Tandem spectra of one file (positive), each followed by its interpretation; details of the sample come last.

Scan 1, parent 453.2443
197.0434 100 <C9H9O5+>
97.0760 37
182.0195 28 <C8H6O5+•>
225.0764 28 <C11H13O5+>
198.0473 18
69.0705 12 <C5H9+>
83.0862 9 <C6H11+>
210.0491 8
121.1006 8 <C9H13+>
183.0612 8 <C7H12NaO4+>
167.0830 7
81.0742 7
55.0563 6
109.0975 6
226.0784 6
107.0837 6
199.0570 6 <C7H12NaO5+>
145.0984 6
95.0854 6 <C7H11+>
91.0541 5 <C7H7+>
111.0904 5
123.1156 5 <C9H15+>
159.1139 5
85.0995 5 <C6H13+>
133.0974 4
163.0711 4 <C8H12NaO2+>
105.0666 4
71.0865 4
259.1247 4
157.0969 4
137.1296 4
191.1071 4
197.1757 4
200.0577 4
109.1333 3
111.1149 3
-> Best ion formula, uncertain: C22H38NaO8+. This spectrum alone may not be enough to confirm it. Confidence 0.55. Retention 36.1 min.

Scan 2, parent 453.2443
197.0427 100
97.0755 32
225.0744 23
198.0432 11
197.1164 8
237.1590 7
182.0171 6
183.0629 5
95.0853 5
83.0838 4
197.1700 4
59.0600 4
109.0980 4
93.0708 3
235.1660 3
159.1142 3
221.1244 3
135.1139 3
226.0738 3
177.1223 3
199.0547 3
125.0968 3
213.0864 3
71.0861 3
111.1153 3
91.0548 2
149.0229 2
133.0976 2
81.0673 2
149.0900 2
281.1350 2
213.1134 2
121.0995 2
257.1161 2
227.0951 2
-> Low-mass fragments fit 97.0755 C5H9N2+, 95.0853 C7H11+. No formula scored well. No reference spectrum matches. Retention 36.1 min.

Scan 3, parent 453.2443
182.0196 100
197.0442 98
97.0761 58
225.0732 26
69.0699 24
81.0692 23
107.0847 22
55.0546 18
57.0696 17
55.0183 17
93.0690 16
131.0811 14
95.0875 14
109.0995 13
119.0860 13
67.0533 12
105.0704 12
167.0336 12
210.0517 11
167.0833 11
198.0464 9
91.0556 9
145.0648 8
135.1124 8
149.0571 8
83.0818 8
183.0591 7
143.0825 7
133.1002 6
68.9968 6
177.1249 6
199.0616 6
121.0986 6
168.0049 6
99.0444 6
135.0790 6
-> Low-mass fragments fit 133.1002 C10H13+, 119.0860 C9H11+, 107.0847 C8H11+, 105.0704 C8H9+, 99.0444 C5H7O2+, 97.0761 C5H9N2+, 93.0690 C7H9+, 81.0692 C6H9+, 69.0699 C5H9+, 57.0696 C4H9+, 55.0546 C4H7+, 55.0183 C3H3O+. No formula scored well. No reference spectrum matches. Retention 36.2 min.

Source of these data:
Species: Sarcandra hainanensis
Mass spectrometer: 6520B Q-TOF LC/MS
Run details: material: plant extract
Title: UPLC-MS/MS data of Sarcandra hainanensis extract
